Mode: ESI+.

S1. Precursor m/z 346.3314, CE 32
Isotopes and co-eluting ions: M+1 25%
<peak mz="74.0600" i="3"/> C3H8NO+
<peak mz="80.9473" i="3"/>
<peak mz="88.0759" i="10"/> C4H10NO+
<peak mz="118.0876" i="4"/>
<peak mz="122.0820" i="5"/> C4H12NO3+
<peak mz="233.0665" i="3"/>
<peak mz="297.9573" i="5"/>
<peak mz="298.3107" i="25"/> C19H40NO+ loss of CH4O2
<peak mz="315.9585" i="3"/>
<peak mz="346.3320" i="100"/> C20H44NO3+ (precursor)
ID: [M+H]+ of C20H43NO3; a weak lead is N,N-bis(2-hydroxyethyl)hexadecan-1-amine oxide, CCCCCCCCCCCCCCCC[N+]([O-])(CCO)CCO or something close to it. (p = 0.57). Eluted at 849 s.
Structure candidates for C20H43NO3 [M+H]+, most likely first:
N,N-bis(2-hydroxyethyl)hexadecan-1-amine oxide, CCCCCCCCCCCCCCCC[N+]([O-])(CCO)CCO 57%
something else 43%

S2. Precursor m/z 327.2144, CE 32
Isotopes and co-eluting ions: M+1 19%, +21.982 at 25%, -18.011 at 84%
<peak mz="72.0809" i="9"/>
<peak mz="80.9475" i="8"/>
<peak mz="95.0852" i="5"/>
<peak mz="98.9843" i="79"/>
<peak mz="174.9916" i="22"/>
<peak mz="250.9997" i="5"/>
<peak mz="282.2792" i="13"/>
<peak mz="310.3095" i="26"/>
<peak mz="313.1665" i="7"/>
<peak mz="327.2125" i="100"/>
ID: Small ions: 95.0852 C7H11+, 72.0809 C4H10N+. Eluted at 851 s.

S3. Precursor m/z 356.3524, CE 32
<peak mz="55.0545" i="2"/> C4H7+
<peak mz="69.0700" i="2"/> C5H9+
<peak mz="70.0653" i="2"/> C4H8N+
<peak mz="83.0855" i="1"/> C6H11+
<peak mz="86.0963" i="1"/> C5H12N+
<peak mz="88.0758" i="6"/> C4H10NO+
<peak mz="102.0918" i="2"/> C5H12NO+
<peak mz="106.0864" i="4"/> C4H12NO2+
<peak mz="338.3405" i="5"/>
<peak mz="356.3525" i="100"/> C22H46NO2+ (precursor)
ID: [M+H]+ of C22H45NO2; a weak lead is n-oleyldiethanolamine, CCCCCCCCC=CCCCCCCCCN(CCO)CCO or something close to it. (p = 0.69) The spectrum may be mixed. Eluted at 852 s.
Structure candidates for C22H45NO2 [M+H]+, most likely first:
n-oleyldiethanolamine, CCCCCCCCC=CCCCCCCCCN(CCO)CCO 69%
something else 31%

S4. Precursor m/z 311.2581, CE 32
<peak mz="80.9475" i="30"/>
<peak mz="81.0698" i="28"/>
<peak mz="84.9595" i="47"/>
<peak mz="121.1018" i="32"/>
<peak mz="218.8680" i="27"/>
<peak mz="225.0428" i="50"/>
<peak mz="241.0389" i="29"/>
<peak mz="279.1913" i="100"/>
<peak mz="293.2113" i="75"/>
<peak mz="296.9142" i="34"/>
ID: The ion is C19H35O3+. The spectrum may be mixed. Eluted at 857 s.

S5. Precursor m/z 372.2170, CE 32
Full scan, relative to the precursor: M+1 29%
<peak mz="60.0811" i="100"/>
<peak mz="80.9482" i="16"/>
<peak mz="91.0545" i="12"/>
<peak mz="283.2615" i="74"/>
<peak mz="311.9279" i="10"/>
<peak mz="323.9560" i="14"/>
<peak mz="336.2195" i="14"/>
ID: Small ions: 91.0545 C7H7+, 60.0811 C3H10N+. Eluted at 861 s.

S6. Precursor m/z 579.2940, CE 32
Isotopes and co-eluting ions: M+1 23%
<peak mz="301.1408" i="100"/> C16H22NaO4+
ID: Ion formula probably C32H44NaO8+. A better scan would help confirm this. (p = 0.88). Eluted at 864 s.

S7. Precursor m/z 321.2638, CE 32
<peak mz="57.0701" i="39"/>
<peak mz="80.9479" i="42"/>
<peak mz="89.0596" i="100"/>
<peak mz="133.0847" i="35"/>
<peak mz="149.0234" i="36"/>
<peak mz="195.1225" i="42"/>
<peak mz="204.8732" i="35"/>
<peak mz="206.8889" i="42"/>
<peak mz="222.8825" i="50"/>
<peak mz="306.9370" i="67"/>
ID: Ion formula probably C17H37O5+. This spectrum alone may not be enough to confirm it. The spectrum may be mixed. Eluted at 864 s.

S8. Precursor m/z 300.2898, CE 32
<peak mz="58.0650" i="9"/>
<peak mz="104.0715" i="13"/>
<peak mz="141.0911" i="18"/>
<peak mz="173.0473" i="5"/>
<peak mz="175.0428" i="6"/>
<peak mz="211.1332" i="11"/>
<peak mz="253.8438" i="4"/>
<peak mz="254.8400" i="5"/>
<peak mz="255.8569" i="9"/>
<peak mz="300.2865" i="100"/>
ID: Small ions: 58.0650 C3H8N+. The spectrum may be mixed. Eluted at 869 s.

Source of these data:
Acquired on: Thermo Q Exactive HF-X Orbitrap
Run type: pooled QC
Run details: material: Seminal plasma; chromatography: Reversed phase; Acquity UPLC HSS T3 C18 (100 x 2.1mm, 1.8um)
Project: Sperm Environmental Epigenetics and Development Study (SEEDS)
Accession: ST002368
